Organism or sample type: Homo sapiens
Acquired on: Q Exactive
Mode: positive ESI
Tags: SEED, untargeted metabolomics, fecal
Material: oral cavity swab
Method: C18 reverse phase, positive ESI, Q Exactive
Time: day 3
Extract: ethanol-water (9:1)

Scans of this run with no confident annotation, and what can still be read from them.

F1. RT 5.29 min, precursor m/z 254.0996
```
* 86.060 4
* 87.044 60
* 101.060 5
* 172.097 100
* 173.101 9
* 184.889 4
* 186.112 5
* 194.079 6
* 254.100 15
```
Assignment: Tentatively 2-[acetyl(2-acetyloxyethyl)amino]ethyl acetate, CC(=O)OCCN(CCOC(C)=O)C(C)=O (C10H17NO5, [M+Na]+). Class: Carboxylic acids and derivatives.
Fragment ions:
87.044 C4H7O2+
101.060 C5H9O2+
172.097 C8H14NO3+ (loss of C2H3NaO2)
186.112 C9H16NO3+ (loss of CHNaO2)
194.079 C8H13NNaO3+ (loss of C2H4O2)
254.100 precursor
Structure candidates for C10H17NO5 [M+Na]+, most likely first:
2-[acetyl(2-acetyloxyethyl)amino]ethyl acetate, CC(=O)OCCN(CCOC(C)=O)C(C)=O: 65%
not listed: 35%

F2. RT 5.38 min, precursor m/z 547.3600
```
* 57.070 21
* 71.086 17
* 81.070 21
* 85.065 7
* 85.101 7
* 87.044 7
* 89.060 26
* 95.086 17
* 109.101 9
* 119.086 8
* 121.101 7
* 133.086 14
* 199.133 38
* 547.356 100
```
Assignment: Best ion formula, uncertain: C30H52NaO7+. The call may need more than this one scan.
Fragment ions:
57.070 C4H9+
71.086 C5H11+
81.070 C6H9+
85.065 C5H9O+
85.101 C6H13+
87.044 C4H7O2+
95.086 C7H11+
109.101 C8H13+
119.086 C9H11+
199.133 C11H19O3+
547.356 precursor

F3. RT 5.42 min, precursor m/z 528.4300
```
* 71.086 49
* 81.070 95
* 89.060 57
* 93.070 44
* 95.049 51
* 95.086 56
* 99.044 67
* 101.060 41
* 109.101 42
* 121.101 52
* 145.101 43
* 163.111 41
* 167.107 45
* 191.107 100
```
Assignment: C30H58NO6+; most likely C30H54O6 as [M+NH4]+. No structure assigned. This scan alone may not settle the call.
Fragment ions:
71.086 C5H11+
81.070 C6H9+
93.070 C7H9+
95.049 C6H7O+
95.086 C7H11+
99.044 C5H7O2+
101.060 C5H9O2+
109.101 C8H13+
145.101 C11H13+
163.111 C11H15O+
167.107 C10H15O2+
191.107 C12H15O2+

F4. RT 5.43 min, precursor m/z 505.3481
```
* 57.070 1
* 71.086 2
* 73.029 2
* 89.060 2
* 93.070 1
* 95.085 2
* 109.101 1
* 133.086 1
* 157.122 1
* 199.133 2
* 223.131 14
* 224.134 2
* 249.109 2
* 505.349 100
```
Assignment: Best ion formula, uncertain: C30H49O6+. This scan alone may not settle the call.

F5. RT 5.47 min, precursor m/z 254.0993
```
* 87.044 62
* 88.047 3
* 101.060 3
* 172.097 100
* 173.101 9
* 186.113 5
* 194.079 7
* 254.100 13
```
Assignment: Tentatively 2-[acetyl(2-acetyloxyethyl)amino]ethyl acetate, CC(=O)OCCN(CCOC(C)=O)C(C)=O (C10H17NO5, [M+Na]+). Class: Carboxylic acids and derivatives.
Fragment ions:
87.044 C4H7O2+
172.097 C8H14NO3+ (loss of C2H3NaO2)
186.113 C9H16NO3+ (loss of CHNaO2)
194.079 C8H13NNaO3+ (loss of C2H4O2)
254.100 precursor
Structure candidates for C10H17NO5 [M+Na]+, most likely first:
2-[acetyl(2-acetyloxyethyl)amino]ethyl acetate, CC(=O)OCCN(CCOC(C)=O)C(C)=O: 65%
not listed: 35%

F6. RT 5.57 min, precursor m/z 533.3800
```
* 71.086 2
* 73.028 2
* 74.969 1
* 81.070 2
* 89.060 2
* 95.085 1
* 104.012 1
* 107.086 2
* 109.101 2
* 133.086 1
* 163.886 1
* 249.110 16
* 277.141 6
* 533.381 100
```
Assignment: C30H54NaO6+; most likely C30H54O6 as [M+Na]+. No structure assigned. This scan alone may not settle the call.
Fragment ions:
71.086 C5H11+
73.028 C3H5O2+
81.070 C6H9+
95.085 C7H11+
107.086 C8H11+
109.101 C8H13+
249.110 C12H18NaO4+
277.141 C14H22NaO4+
533.381 precursor

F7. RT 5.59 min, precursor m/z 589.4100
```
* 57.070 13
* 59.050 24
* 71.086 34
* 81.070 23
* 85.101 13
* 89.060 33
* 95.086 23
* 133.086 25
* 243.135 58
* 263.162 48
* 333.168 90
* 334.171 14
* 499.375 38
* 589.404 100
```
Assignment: Best ion formula, uncertain: C33H58NaO7+. This scan alone may not settle the call.
Fragment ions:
57.070 C4H9+
59.050 C3H7O+
71.086 C5H11+
81.070 C6H9+
85.101 C6H13+
95.086 C7H11+
243.135 C14H20NaO2+
263.162 C14H24NaO3+
333.168 C17H26NaO5+
589.404 precursor

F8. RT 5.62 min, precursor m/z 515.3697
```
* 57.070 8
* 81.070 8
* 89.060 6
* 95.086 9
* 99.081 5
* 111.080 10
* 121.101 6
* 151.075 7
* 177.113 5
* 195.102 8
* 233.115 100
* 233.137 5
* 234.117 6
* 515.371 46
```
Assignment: C30H52NaO5+; most likely C30H52O5 as [M+Na]+. No structure assigned. This scan alone may not settle the call.
Fragment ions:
57.070 C4H9+
81.070 C6H9+
95.086 C7H11+
99.081 C6H11O+
111.080 C7H11O+
151.075 C9H11O2+
195.102 C11H15O3+
233.115 C12H18NaO3+
233.137 C11H21O5+
515.371 precursor
